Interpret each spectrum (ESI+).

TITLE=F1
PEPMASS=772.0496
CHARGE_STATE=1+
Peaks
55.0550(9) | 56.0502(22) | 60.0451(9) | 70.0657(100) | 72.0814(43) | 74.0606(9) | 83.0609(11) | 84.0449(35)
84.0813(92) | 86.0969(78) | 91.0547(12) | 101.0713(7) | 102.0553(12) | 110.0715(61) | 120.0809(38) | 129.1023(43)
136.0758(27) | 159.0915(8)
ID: By mass alone: 159.0915 C10H11N2+, 120.0809 C8H10N+, 110.0715 C5H8N3+, 102.0553 C4H8NO2+, 101.0713 C4H9N2O+, 91.0547 C7H7+, 86.0969 C5H12N+, 84.0813 C5H10N+, 84.0449 C4H6NO+, 83.0609 C4H7N2+, 74.0606 C3H8NO+, 72.0814 C4H10N+, 70.0657 C4H8N+, 60.0451 C2H6NO+, 56.0502 C3H6N+, 55.0550 C4H7+. Commonly read as 120.0809 (phenylalanine immonium), 110.0715 (histidine immonium), 86.0969 (leucine or isoleucine immonium), though other structures fit. No formula scored well. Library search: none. RT = 2.4 min

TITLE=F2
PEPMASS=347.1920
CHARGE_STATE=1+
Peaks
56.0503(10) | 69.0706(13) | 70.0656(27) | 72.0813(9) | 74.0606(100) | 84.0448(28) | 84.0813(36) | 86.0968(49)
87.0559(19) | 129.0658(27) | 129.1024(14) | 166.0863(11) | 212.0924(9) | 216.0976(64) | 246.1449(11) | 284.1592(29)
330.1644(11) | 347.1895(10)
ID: [M+H]+ of C14H26N4O6; a weak lead is Thr-Asn-Ile, CCC(C)C(NC(=O)C(CC(N)=O)NC(=O)C(N)C(C)O)C(=O)O or something close to it. (p = 0.52). RT = 1.2 min.
Fragment ions: 347.1895 C14H27N4O6+ precursor; 246.1449 C10H20N3O4+ (loss of C4H7NO2); 216.0976 C8H14N3O4+ (loss of C6H13NO2); 212.0924 C10H14NO4+ (loss of C4H13N3O2); 166.0863 C9H12NO2+ (loss of C5H15N3O4); 129.1024 C6H13N2O+; 129.0658 C5H9N2O2+; 87.0559 C3H7N2O+; 86.0968 C5H12N+; 84.0813 C5H10N+; 84.0448 C4H6NO+; 74.0606 C3H8NO+; 72.0813 C4H10N+; 70.0656 C4H8N+; 69.0706 C5H9+; 56.0503 C3H6N+
Ranked candidates for C14H26N4O6 [M+H]+: Thr-Asn-Ile, CCC(C)C(NC(=O)C(CC(N)=O)NC(=O)C(N)C(C)O)C(=O)O, p=39%; Thr-Asn-Leu, CC(C)CC(NC(=O)C(CC(N)=O)NC(=O)C(N)C(C)O)C(=O)O, p=9%; not listed, p=52%

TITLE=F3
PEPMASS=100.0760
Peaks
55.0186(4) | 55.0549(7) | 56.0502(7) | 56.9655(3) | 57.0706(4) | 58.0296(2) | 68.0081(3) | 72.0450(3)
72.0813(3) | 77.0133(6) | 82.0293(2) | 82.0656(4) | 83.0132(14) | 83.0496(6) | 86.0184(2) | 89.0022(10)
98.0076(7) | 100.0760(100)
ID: Ion formula C5H10NO+; adduct and structure open. RT = 1.3 min

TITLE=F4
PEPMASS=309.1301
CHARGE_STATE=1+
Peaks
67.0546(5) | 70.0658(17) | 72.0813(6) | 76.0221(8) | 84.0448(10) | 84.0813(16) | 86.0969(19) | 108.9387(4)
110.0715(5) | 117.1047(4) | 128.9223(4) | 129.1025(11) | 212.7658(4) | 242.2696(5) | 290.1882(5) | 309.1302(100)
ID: Candidate ion formulas, none certain: C12H17N6O4+ (score 0.68, explains 63%). The first would be C12H16N6O4 as [M+H]+. Under C12H17N6O4+: peaks explained: 129.1025 C6H13N2O+, 110.0715 C5H8N3+, 86.0969 C5H12N+, 84.0813 C5H10N+, 84.0448 C4H6NO+, 72.0813 C4H10N+, 70.0658 C4H8N+, 67.0546 C5H7+. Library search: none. RT = 1.7 min

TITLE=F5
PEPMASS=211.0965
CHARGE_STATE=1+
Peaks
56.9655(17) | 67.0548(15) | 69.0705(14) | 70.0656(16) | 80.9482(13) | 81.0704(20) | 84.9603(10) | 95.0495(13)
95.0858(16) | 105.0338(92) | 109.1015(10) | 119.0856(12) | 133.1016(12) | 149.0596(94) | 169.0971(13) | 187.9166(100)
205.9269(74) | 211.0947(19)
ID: By mass alone: 133.1016 C10H13+, 119.0856 C9H11+, 109.1015 C8H13+, 95.0858 C7H11+, 95.0495 C6H7O+, 81.0704 C6H9+, 70.0656 C4H8N+, 69.0705 C5H9+, 67.0548 C5H7+. Commonly read as 70.0656 (proline immonium), though other structures fit. No formula scored well. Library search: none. RT = 1.5 min

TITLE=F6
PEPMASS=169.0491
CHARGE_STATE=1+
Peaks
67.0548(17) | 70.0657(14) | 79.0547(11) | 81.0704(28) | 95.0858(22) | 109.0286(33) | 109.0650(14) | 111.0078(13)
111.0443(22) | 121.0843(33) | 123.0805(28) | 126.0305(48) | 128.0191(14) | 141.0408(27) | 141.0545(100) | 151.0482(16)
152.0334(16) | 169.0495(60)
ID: Neutral losses: CO to 141.0545, C2H4O2 to 109.0286. By mass alone: 111.0443 C6H7O2+, 111.0078 C5H3O3+, 109.0650 C7H9O+, 109.0286 C6H5O2+, 81.0704 C6H9+, 79.0547 C6H7+, 67.0548 C5H7+. No formula scored well. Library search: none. RT = 0.7 min

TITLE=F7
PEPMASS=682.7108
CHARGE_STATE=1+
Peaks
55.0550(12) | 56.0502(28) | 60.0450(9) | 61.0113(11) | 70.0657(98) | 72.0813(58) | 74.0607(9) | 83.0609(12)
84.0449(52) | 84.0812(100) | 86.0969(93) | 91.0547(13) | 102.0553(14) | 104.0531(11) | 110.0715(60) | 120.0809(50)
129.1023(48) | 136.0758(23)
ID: By mass alone: 120.0809 C8H10N+, 110.0715 C5H8N3+, 102.0553 C4H8NO2+, 91.0547 C7H7+, 86.0969 C5H12N+, 84.0812 C5H10N+, 84.0449 C4H6NO+, 83.0609 C4H7N2+, 74.0607 C3H8NO+, 72.0813 C4H10N+, 70.0657 C4H8N+, 60.0450 C2H6NO+, 56.0502 C3H6N+, 55.0550 C4H7+. Commonly read as 120.0809 (phenylalanine immonium), 110.0715 (histidine immonium), 84.0812 (lysine or pipecolate immonium), though other structures fit. No formula scored well. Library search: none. RT = 2.5 min

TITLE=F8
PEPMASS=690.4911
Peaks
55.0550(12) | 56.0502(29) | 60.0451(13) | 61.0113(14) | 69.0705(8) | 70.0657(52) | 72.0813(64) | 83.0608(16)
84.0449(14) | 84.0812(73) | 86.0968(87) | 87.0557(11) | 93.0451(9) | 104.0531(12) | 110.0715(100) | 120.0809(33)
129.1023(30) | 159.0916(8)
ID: By mass alone: 159.0916 C10H11N2+, 120.0809 C8H10N+, 110.0715 C5H8N3+, 93.0451 C5H5N2+, 87.0557 C3H7N2O+, 86.0968 C5H12N+, 84.0812 C5H10N+, 84.0449 C4H6NO+, 83.0608 C4H7N2+, 72.0813 C4H10N+, 70.0657 C4H8N+, 69.0705 C5H9+, 60.0451 C2H6NO+, 56.0502 C3H6N+, 55.0550 C4H7+. Commonly read as 120.0809 (phenylalanine immonium), 110.0715 (histidine immonium), 86.0968 (leucine or isoleucine immonium), though other structures fit. No formula scored well. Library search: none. RT = 2.5 min

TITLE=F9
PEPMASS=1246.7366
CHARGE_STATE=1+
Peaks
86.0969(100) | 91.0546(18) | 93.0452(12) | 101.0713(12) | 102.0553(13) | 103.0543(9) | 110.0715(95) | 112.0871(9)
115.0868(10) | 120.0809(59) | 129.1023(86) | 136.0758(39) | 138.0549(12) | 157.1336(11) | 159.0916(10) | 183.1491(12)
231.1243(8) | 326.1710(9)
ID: By mass alone: 159.0916 C10H11N2+, 120.0809 C8H10N+, 115.0868 C5H11N2O+, 112.0871 C5H10N3+, 110.0715 C5H8N3+, 103.0543 C8H7+, 102.0553 C4H8NO2+, 101.0713 C4H9N2O+, 93.0452 C5H5N2+, 91.0546 C7H7+, 86.0969 C5H12N+. Commonly read as 120.0809 (phenylalanine immonium), 110.0715 (histidine immonium), 91.0546 (benzyl or tropylium), though other structures fit. No formula scored well. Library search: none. RT = 2.6 min

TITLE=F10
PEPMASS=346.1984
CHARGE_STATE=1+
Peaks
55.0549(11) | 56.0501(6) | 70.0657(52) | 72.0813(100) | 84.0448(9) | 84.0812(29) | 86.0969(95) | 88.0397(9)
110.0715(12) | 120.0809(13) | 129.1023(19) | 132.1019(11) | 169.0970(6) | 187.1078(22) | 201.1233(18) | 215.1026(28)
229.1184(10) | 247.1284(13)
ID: Best ion formula, uncertain: C15H28N3O6+. (p = 0.69). RT = 2.2 min.
Fragment ions: 247.1284 C10H19N2O5+ (loss of C5H9NO); 229.1184 C10H17N2O4+ (loss of C5H11NO2); 215.1026 C9H15N2O4+ (loss of C6H13NO2); 201.1233 C9H17N2O3+ (loss of C6H11NO3); 187.1078 C8H15N2O3+ (loss of C7H13NO3); 169.0970 C8H13N2O2+ (loss of C7H15NO4); 132.1019 C6H14NO2+; 129.1023 C6H13N2O+; 120.0809 C8H10N+; 110.0715 C5H8N3+; 88.0397 C3H6NO2+; 86.0969 C5H12N+; 84.0812 C5H10N+; 84.0448 C4H6NO+; 72.0813 C4H10N+; 70.0657 C4H8N+; 56.0501 C3H6N+; 55.0549 C4H7+

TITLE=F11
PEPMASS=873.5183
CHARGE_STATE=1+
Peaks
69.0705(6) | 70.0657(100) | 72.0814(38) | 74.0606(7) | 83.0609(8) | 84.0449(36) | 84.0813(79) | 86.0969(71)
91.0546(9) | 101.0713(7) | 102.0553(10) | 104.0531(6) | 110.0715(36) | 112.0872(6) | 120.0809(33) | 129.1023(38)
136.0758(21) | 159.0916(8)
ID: By mass alone: 159.0916 C10H11N2+, 120.0809 C8H10N+, 112.0872 C5H10N3+, 110.0715 C5H8N3+, 102.0553 C4H8NO2+, 101.0713 C4H9N2O+, 91.0546 C7H7+, 86.0969 C5H12N+, 84.0813 C5H10N+, 84.0449 C4H6NO+, 83.0609 C4H7N2+, 74.0606 C3H8NO+, 72.0814 C4H10N+, 70.0657 C4H8N+, 69.0705 C5H9+. Commonly read as 120.0809 (phenylalanine immonium), 110.0715 (histidine immonium), 86.0969 (leucine or isoleucine immonium), though other structures fit. No formula scored well. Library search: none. RT = 2.5 min

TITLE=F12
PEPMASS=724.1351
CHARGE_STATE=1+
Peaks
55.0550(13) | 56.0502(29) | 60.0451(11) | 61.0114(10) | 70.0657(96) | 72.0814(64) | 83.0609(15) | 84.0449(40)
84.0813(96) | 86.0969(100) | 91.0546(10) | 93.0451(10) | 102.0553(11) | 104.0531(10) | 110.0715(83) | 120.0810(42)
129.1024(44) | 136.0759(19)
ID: By mass alone: 120.0810 C8H10N+, 110.0715 C5H8N3+, 102.0553 C4H8NO2+, 93.0451 C5H5N2+, 91.0546 C7H7+, 86.0969 C5H12N+, 84.0813 C5H10N+, 84.0449 C4H6NO+, 83.0609 C4H7N2+, 72.0814 C4H10N+, 70.0657 C4H8N+, 60.0451 C2H6NO+, 56.0502 C3H6N+, 55.0550 C4H7+. Commonly read as 120.0810 (phenylalanine immonium), 110.0715 (histidine immonium), 86.0969 (leucine or isoleucine immonium), though other structures fit. No formula scored well. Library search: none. RT = 2.5 min

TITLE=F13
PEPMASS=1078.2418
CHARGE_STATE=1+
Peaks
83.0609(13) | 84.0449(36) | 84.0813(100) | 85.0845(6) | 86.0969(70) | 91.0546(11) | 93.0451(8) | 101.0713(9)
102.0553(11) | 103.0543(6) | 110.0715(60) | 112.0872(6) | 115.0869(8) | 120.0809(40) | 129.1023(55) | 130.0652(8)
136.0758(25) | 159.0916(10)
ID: By mass alone: 159.0916 C10H11N2+, 130.0652 C9H8N+, 120.0809 C8H10N+, 115.0869 C5H11N2O+, 112.0872 C5H10N3+, 110.0715 C5H8N3+, 103.0543 C8H7+, 102.0553 C4H8NO2+, 101.0713 C4H9N2O+, 93.0451 C5H5N2+, 91.0546 C7H7+, 86.0969 C5H12N+, 84.0813 C5H10N+, 84.0449 C4H6NO+, 83.0609 C4H7N2+. Commonly read as 120.0809 (phenylalanine immonium), 110.0715 (histidine immonium), 86.0969 (leucine or isoleucine immonium), though other structures fit. No formula scored well. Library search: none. RT = 2.5 min

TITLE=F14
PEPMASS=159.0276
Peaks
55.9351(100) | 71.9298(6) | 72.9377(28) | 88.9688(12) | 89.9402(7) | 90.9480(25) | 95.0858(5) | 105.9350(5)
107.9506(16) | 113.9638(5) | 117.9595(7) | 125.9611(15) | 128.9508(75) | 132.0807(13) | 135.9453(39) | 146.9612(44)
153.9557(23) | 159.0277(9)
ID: Reads as inorganic or metal-containing ion. (p = 0.80). RT = 1.1 min

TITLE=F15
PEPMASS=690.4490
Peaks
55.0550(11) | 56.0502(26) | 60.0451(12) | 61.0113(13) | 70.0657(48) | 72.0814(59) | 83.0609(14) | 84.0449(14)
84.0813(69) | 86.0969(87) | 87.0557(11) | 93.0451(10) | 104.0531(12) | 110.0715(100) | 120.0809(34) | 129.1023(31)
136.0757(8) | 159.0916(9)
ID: By mass alone: 159.0916 C10H11N2+, 120.0809 C8H10N+, 110.0715 C5H8N3+, 93.0451 C5H5N2+, 87.0557 C3H7N2O+, 86.0969 C5H12N+, 84.0813 C5H10N+, 84.0449 C4H6NO+, 83.0609 C4H7N2+, 72.0814 C4H10N+, 70.0657 C4H8N+, 60.0451 C2H6NO+, 56.0502 C3H6N+, 55.0550 C4H7+. Commonly read as 120.0809 (phenylalanine immonium), 110.0715 (histidine immonium), 86.0969 (leucine or isoleucine immonium), though other structures fit. No formula scored well. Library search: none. RT = 2.5 min

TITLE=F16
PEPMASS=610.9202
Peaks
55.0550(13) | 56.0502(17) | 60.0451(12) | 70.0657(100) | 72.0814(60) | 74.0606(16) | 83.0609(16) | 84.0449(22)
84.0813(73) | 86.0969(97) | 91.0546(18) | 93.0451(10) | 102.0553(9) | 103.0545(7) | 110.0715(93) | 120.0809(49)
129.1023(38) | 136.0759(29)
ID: By mass alone: 120.0809 C8H10N+, 110.0715 C5H8N3+, 103.0545 C8H7+, 102.0553 C4H8NO2+, 93.0451 C5H5N2+, 91.0546 C7H7+, 86.0969 C5H12N+, 84.0813 C5H10N+, 84.0449 C4H6NO+, 83.0609 C4H7N2+, 74.0606 C3H8NO+, 72.0814 C4H10N+, 70.0657 C4H8N+, 60.0451 C2H6NO+, 56.0502 C3H6N+, 55.0550 C4H7+. Commonly read as 120.0809 (phenylalanine immonium), 110.0715 (histidine immonium), 91.0546 (benzyl or tropylium), though other structures fit. No formula scored well. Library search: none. RT = 2.5 min

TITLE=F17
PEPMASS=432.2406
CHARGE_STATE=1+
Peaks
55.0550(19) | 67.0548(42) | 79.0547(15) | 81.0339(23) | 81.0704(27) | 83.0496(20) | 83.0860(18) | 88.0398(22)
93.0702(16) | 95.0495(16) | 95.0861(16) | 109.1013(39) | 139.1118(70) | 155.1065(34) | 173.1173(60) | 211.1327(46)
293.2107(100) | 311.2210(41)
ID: Candidate ion formulas, none certain: C21H38NO6S+ (score 0.80, explains 100%). Under C21H38NO6S+: fragment formulas: 311.2210 C18H31O4+, 293.2107 C18H29O3+, 211.1327 C12H19O3+, 173.1173 C9H17O3+, 155.1065 C9H15O2+, 139.1118 C9H15O+, 109.1013 C8H13+, 95.0861 C7H11+, 95.0495 C6H7O+, 93.0702 C7H9+, 88.0398 C3H6NO2+, 83.0860 C6H11+, 83.0496 C5H7O+, 81.0704 C6H9+, 81.0339 C5H5O+, 79.0547 C6H7+, 67.0548 C5H7+, 55.0550 C4H7+. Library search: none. RT = 2.6 min

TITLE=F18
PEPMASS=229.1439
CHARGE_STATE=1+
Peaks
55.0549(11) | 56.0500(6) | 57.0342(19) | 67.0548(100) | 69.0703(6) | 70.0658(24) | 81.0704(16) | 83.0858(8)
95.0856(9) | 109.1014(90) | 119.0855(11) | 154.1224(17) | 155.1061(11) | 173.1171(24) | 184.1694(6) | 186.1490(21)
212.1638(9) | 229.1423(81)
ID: By mass alone: 109.1014 C8H13+, 95.0856 C7H11+, 83.0858 C6H11+, 81.0704 C6H9+, 70.0658 C4H8N+, 69.0703 C5H9+, 67.0548 C5H7+, 57.0342 C3H5O+, 56.0500 C3H6N+, 55.0549 C4H7+. Commonly read as 70.0658 (proline immonium), though other structures fit. Candidate ion formulas, none certain: C13H17N4+ (score 0.33, explains 72%). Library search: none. RT = 2.4 min

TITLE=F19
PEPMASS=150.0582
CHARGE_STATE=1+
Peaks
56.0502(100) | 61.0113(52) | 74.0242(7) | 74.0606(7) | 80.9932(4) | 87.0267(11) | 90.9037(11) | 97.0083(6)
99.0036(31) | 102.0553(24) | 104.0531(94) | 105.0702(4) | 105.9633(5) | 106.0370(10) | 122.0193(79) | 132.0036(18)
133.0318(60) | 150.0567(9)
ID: Likely Methionine, CSCCC(N)C(=O)O (C5H11NO2S, [M+H]+). Class: Carboxylic acids and derivatives. (p = 0.76). RT = 1.5 min.
Fragment ions: 133.0318 C5H9O2S+ (loss of NH3); 104.0531 C4H10NS+ (loss of CH2O2); 102.0553 C4H8NO2+ (loss of CH4S); 87.0267 C4H7S+ (loss of CH5NO2); 74.0606 C3H8NO+ (loss of C2H4OS); 74.0242 C2H4NO2+ (loss of C3H8S); 61.0113 C2H5S+ (loss of C3H7NO2); 56.0502 C3H6N+ (loss of C2H6O2S)
Ranked candidates for C5H11NO2S [M+H]+: Methionine, CSCCC(N)C(=O)O, p=76%; not listed, p=24%

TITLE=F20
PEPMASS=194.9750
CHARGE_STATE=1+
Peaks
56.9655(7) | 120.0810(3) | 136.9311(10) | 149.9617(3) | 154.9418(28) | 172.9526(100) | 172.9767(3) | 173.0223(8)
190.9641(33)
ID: Reads as inorganic or metal-containing ion. (p = 0.80). RT = 1.4 min

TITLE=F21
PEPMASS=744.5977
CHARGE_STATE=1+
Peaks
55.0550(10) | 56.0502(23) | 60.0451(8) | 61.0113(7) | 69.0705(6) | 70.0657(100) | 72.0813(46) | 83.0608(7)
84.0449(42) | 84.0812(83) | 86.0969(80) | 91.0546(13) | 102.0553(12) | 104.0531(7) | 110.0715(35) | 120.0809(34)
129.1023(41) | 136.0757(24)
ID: By mass alone: 120.0809 C8H10N+, 110.0715 C5H8N3+, 102.0553 C4H8NO2+, 91.0546 C7H7+, 86.0969 C5H12N+, 84.0812 C5H10N+, 84.0449 C4H6NO+, 83.0608 C4H7N2+, 72.0813 C4H10N+, 70.0657 C4H8N+, 69.0705 C5H9+, 60.0451 C2H6NO+, 56.0502 C3H6N+, 55.0550 C4H7+. Commonly read as 120.0809 (phenylalanine immonium), 110.0715 (histidine immonium), 86.0969 (leucine or isoleucine immonium), though other structures fit. No formula scored well. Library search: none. RT = 2.5 min

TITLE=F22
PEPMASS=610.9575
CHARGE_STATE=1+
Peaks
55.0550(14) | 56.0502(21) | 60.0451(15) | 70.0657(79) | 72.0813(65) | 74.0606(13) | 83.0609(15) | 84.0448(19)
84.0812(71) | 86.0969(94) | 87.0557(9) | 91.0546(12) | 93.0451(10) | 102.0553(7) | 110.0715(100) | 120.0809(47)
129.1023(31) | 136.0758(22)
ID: By mass alone: 120.0809 C8H10N+, 110.0715 C5H8N3+, 102.0553 C4H8NO2+, 93.0451 C5H5N2+, 91.0546 C7H7+, 87.0557 C3H7N2O+, 86.0969 C5H12N+, 84.0812 C5H10N+, 84.0448 C4H6NO+, 83.0609 C4H7N2+, 74.0606 C3H8NO+, 72.0813 C4H10N+, 70.0657 C4H8N+, 60.0451 C2H6NO+, 56.0502 C3H6N+, 55.0550 C4H7+. Commonly read as 120.0809 (phenylalanine immonium), 110.0715 (histidine immonium), 86.0969 (leucine or isoleucine immonium), though other structures fit. No formula scored well. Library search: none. RT = 2.6 min

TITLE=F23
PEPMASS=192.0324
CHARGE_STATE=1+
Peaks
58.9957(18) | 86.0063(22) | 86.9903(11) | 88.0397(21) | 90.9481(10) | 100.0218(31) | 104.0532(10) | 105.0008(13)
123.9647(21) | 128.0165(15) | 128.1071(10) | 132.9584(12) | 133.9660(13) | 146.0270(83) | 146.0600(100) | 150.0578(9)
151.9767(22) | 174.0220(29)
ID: C6H10NO4S+; most likely C6H9NO4S as [M+H]+. No structure assigned. (p = 0.80). RT = 1.6 min.
Fragment ions: 174.0220 C6H8NO3S+ (loss of H2O); 146.0270 C5H8NO2S+ (loss of CH2O2); 132.9584 C3HO4S+ (loss of C3H9N); 128.0165 C5H6NOS+ (loss of CH2O2 + H2O); 105.0008 C3H5O2S+ (loss of C3H5NO2); 104.0532 C4H10NS+ (loss of C2O4); 100.0218 C4H6NS+ (loss of C2H4O4); 88.0397 C3H6NO2+ (loss of C3H4O2S); 86.9903 C3H3OS+ (loss of C3H7NO3); 86.0063 C3H4NS+ (loss of C3H6O4); 58.9957 C2H3S+ (loss of C4H7NO4)
Ranked candidates for C6H9NO4S [M+H]+: 2-methyl-1,3-thiazolidine-2,4-dicarboxylic acid, CC1(C(=O)O)NC(C(=O)O)CS1, p=29%; 2-(carboxymethyl)-1,3-thiazolidine-4-carboxylic acid, O=C(O)CC1NC(C(=O)O)CS1, p=16%; thiomorpholine-3,5-dicarboxylic acid, O=C(O)C1CSCC(C(=O)O)N1, p=9%; not listed, p=46%

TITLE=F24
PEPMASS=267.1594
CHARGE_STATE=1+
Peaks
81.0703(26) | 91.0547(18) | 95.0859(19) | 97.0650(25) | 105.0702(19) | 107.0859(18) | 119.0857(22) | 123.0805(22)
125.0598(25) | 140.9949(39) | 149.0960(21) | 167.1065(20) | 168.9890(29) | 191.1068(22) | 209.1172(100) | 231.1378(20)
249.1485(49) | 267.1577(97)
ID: By mass alone: 119.0857 C9H11+, 107.0859 C8H11+, 105.0702 C8H9+, 97.0650 C6H9O+, 95.0859 C7H11+, 91.0547 C7H7+, 81.0703 C6H9+. Commonly read as 91.0547 (benzyl or tropylium), though other structures fit. No formula scored well. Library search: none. RT = 2.4 min

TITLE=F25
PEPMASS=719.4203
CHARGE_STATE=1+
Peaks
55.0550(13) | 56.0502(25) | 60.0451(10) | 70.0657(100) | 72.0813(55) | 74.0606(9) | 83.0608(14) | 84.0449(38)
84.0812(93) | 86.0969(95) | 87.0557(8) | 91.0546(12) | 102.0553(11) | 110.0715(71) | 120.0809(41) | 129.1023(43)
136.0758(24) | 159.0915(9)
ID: By mass alone: 159.0915 C10H11N2+, 120.0809 C8H10N+, 110.0715 C5H8N3+, 102.0553 C4H8NO2+, 91.0546 C7H7+, 87.0557 C3H7N2O+, 86.0969 C5H12N+, 84.0812 C5H10N+, 84.0449 C4H6NO+, 83.0608 C4H7N2+, 74.0606 C3H8NO+, 72.0813 C4H10N+, 70.0657 C4H8N+, 60.0451 C2H6NO+, 56.0502 C3H6N+, 55.0550 C4H7+. Commonly read as 120.0809 (phenylalanine immonium), 110.0715 (histidine immonium), 86.0969 (leucine or isoleucine immonium), though other structures fit. No formula scored well. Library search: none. RT = 2.5 min

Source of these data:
Sample origin: Golden Syrian hamster
Acquired on: Q Exactive Plus
Study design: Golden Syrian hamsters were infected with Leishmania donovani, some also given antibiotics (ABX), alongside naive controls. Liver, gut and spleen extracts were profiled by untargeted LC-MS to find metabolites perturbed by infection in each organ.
Run details: treatment: antibiotics; health: infected with Leishmania donovani; method: C8 column, positive mode, Q Exactive Plus; material: gut
Title: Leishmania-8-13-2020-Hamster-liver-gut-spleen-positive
